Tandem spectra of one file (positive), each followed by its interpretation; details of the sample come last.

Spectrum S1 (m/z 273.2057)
180.0803 <999>
181.0883 <752>
167.0727 <513>
95.0853 <297> (C7H11+)
177.1630 <286> (C13H21+)
245.1900 <204>
107.0850 <198> (C8H11+)
121.1010 <198> (C9H13+)
109.1011 <194> (C8H13+)
106.0648 <191>
195.1741 <183> (C13H23O+)
81.0696 <183> (C6H9+)
69.0698 <150> (C5H9+)
135.1167 <145> (C10H15+)
Identity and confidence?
Likely formula C15H28O4 ([M+H]+, ion C15H29O4+). Observed at 682 s.

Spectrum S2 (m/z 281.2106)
249.1479 <999>
249.1842 <520> (C16H25O2+)
207.1374 <429> (C13H19O2+)
57.0700 <248> (C4H9+)
221.1893 <179> (C15H25O+)
165.0906 <155> (C10H13O2+)
69.0698 <153> (C5H9+)
95.0852 <151> (C7H11+)
281.2088 <133> (C17H29O3+ (precursor))
109.1009 <131> (C8H13+)
135.1165 <130> (C10H15+)
81.0697 <128> (C6H9+)
263.2002 <114> (C17H27O2+)
111.0437 <108> (C6H7O2+)
Identity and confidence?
The ion is C17H29O3+. Observed at 646 s.

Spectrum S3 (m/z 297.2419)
95.0853 <999> (C7H11+)
81.0697 <987> (C6H9+)
83.0853 <761> (C6H11+)
69.0699 <746> (C5H9+)
121.1010 <680> (C9H13+)
135.1165 <626> (C10H15+)
109.1010 <605> (C8H13+)
97.1010 <544> (C7H13+)
57.0701 <495> (C4H9+)
67.0542 <476> (C5H7+)
219.2104 <415> (C16H27+)
107.0853 <400> (C8H11+)
93.0697 <397> (C7H9+)
149.1322 <389> (C11H17+)
Best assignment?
Tentatively the lipid FA 18:1;O2 (C18H34O4, [M+H-H2O]+). Observed at 681 s.

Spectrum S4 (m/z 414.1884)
96.9922 <999> (C4HO3+)
302.1436 <350>
298.1052 <141> (C12H21KNO5+)
389.6908 <134>
389.4296 <130>
162.8647 <120>
86.0651 <115>
Annotation?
Tentative composition C18H33KNO7+. This ion alone may not settle the call. Observed at 836 s.

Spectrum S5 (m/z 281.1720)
281.1719 <999> (C14H26NaO4+ (precursor))
249.1844 <755>
95.0853 <528> (C7H11+)
69.0699 <444> (C5H9+)
81.0697 <397> (C6H9+)
109.1010 <370> (C8H13+)
83.0854 <369> (C6H11+)
133.1008 <364> (C10H13+)
121.1010 <310> (C9H13+)
203.1786 <288>
147.1165 <251> (C11H15+)
57.0700 <245> (C4H9+)
263.2003 <242>
119.0852 <235> (C9H11+)
What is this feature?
Likely formula C14H26O4 ([M+Na]+, ion C14H26NaO4+). Observed at 651 s.

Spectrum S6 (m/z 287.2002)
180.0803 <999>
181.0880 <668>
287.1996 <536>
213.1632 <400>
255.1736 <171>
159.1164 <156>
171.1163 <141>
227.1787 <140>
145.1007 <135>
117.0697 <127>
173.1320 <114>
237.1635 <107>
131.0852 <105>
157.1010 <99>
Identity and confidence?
The ion is C19H27O2+. Observed at 661 s.

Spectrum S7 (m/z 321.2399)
321.2391 <999> (C18H34NaO3+ (precursor))
95.0853 <183> (C7H11+)
81.0697 <132> (C6H9+)
109.1010 <119> (C8H13+)
123.1166 <89> (C9H15+)
57.0702 <73> (C4H9+)
69.0699 <73> (C5H9+)
289.2158 <72>
121.1009 <67> (C9H13+)
107.0853 <62> (C8H11+)
67.0542 <59> (C5H7+)
135.1166 <51> (C10H15+)
83.0853 <49> (C6H11+)
97.1011 <47> (C7H13+)
Best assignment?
Tentative composition C18H34NaO3+. The call may need more than this one scan. Observed at 700 s.

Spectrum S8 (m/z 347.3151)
89.0595 <999>
57.0701 <323> (C4H9+)
71.0854 <301> (C5H11+)
151.0961 <237> (C6H15O4+)
85.1010 <176> (C6H13+)
133.0856 <143>
107.0700 <74> (C4H11O3+)
81.0696 <37>
95.0852 <35>
83.0855 <33>
69.0697 <32>
Best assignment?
[M+H]+ of C20H42O4; a weak lead is 2-[2-(2-tetradecoxyethoxy)ethoxy]ethanol, CCCCCCCCCCCCCCOCCOCCOCCO or something close to it. Likely class: Organooxygen compounds. Observed at 735 s.
Candidates for C20H42O4 [M+H]+, with the chance of each: 2-[2-(2-tetradecoxyethoxy)ethoxy]ethanol, CCCCCCCCCCCCCCOCCOCCOCCO 41%; something else 59%

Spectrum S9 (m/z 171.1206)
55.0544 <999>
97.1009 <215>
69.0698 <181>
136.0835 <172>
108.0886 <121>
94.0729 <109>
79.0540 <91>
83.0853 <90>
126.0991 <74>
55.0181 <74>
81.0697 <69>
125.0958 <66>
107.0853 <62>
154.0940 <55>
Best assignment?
The ion is C9H16NO2+. The selected precursor is its M+1 isotope peak. Observed at 678 s.

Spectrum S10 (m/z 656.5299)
89.0594 <999>
57.0700 <504> (C4H9+)
71.0854 <334> (C5H11+)
101.0958 <237> (C6H13O+)
85.1009 <236> (C6H13+)
145.1219 <213> (C8H17O2+)
133.0856 <181>
73.0647 <170> (C4H9O+)
656.5291 <167> (C34H74NO10+ (precursor))
117.0907 <140> (C6H13O2+)
55.0544 <100> (C4H7+)
189.1481 <95> (C10H21O3+)
177.1117 <91>
83.0853 <88> (C6H11+)
What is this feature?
[M+NH4]+ of C34H70O10; a weak lead is CCCCCCCCCCCCCCCCOCCOCCOCCOCCOCCOCCOCCOCCOCCO or something close to it. Likely class: Organooxygen compounds. Observed at 755 s.
Candidates for C34H70O10 [M+NH4]+, with the chance of each: CCCCCCCCCCCCCCCCOCCOCCOCCOCCOCCOCCOCCOCCOCCO 70%; something else 30%

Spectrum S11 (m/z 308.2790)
89.0594 <999>
151.0961 <524> (C6H15O4+)
85.1010 <268> (C6H13+)
71.0854 <240> (C5H11+)
57.0700 <222> (C4H9+)
133.0856 <212>
291.2525 <154> (C16H35O4+)
95.0852 <73> (C7H11+)
107.0699 <60> (C4H11O3+)
81.0696 <54> (C6H9+)
83.0853 <54> (C6H11+)
69.0698 <50> (C5H9+)
109.1011 <46> (C8H13+)
107.0851 <35>
Annotation?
[M+NH4]+ of C16H34O4; a weak lead is 2-[2-(2-decoxyethoxy)ethoxy]ethanol, CCCCCCCCCCOCCOCCOCCO or something close to it. Likely class: Organooxygen compounds. Observed at 640 s.
Candidates for C16H34O4 [M+NH4]+, with the chance of each: 2-[2-(2-decoxyethoxy)ethoxy]ethanol, CCCCCCCCCCOCCOCCOCCO 53%; 2-[2-[2-(8-methylnonoxy)ethoxy]ethoxy]ethanol, CC(C)CCCCCCCOCCOCCOCCO 11%; something else 36%

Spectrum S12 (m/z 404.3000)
203.1274 <999> (C10H19O4+)
189.1118 <964> (C9H17O4+)
217.1430 <629> (C11H21O4+)
125.0958 <604> (C8H13O+)
83.0853 <544> (C6H11+)
231.1584 <443> (C12H23O4+)
97.1009 <396> (C7H13+)
139.1116 <378> (C9H15O+)
111.0803 <370> (C7H11O+)
135.1166 <364> (C10H15+)
245.1738 <330> (C13H25O4+)
121.1010 <327> (C9H13+)
69.0698 <301> (C5H9+)
153.1270 <301> (C10H17O+)
Best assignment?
Likely formula C21H38O6 ([M+NH4]+, ion C21H42NO6+). Observed at 685 s.

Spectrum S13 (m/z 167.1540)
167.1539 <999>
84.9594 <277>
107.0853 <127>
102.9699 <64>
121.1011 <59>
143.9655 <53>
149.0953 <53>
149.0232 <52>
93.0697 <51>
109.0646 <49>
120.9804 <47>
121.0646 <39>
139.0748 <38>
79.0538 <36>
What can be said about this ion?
Tentative composition C10H19N2+. The call may need more than this one scan. Observed at 909 s.

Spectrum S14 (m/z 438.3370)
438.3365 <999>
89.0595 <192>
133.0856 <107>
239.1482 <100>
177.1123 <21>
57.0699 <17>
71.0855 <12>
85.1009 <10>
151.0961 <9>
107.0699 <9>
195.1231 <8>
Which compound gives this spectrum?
Small ions: 133.0856 C6H13O3+, 89.0595 C4H9O2+, 85.1009 C6H13+, 71.0855 C5H11+, 57.0699 C4H9+. Observed at 822 s.

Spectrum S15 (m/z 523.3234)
523.3226 <999> (C27H48NaO8+ (precursor))
463.3018 <448> (C25H44NaO6+)
365.2655 <103> (C20H38NaO4+)
403.2810 <74> (C23H40NaO4+)
381.2989 <69> (C23H41O4+)
159.0648 <34> (C7H11O4+)
181.0465 <27> (C7H10NaO4+)
95.0853 <16>
109.1012 <14>
69.0698 <14>
81.0696 <14>
Best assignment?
Likely formula C27H48O8 ([M+Na]+, ion C27H48NaO8+). Observed at 732 s.
Candidates for C27H48O8 [M+Na]+, with the chance of each: 2,3-diacetyloxypropyl 12-acetyloxyoctadecanoate, CCCCCCC(CCCCCCCCCCC(=O)OCC(COC(C)=O)OC(C)=O)OC(C)=O 30%; 1,3-diacetyloxypropan-2-yl 12-acetyloxyoctadecanoate, CCCCCCC(CCCCCCCCCCC(=O)OC(COC(C)=O)COC(C)=O)OC(C)=O 13%; CCCCCCCC(CCCCCCCCCC(=O)OCC(COC(C)=O)OC(C)=O)OC(C)=O 10%; 2,3-diacetyloxypropyl 10-acetyloxyoctadecanoate, CCCCCCCCC(CCCCCCCCC(=O)OCC(COC(C)=O)OC(C)=O)OC(C)=O 5%; 2,3-diacetyloxypropyl 3-acetyloxyoctadecanoate, CCCCCCCCCCCCCCCC(CC(=O)OCC(COC(C)=O)OC(C)=O)OC(C)=O 4%; something else 38%

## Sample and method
Source given for the study: environmental samples
Sample metadata: extract: PPL solid-phase extraction; material: marine dissolved organic matter, PPL extract; method: laboratory 16
Study: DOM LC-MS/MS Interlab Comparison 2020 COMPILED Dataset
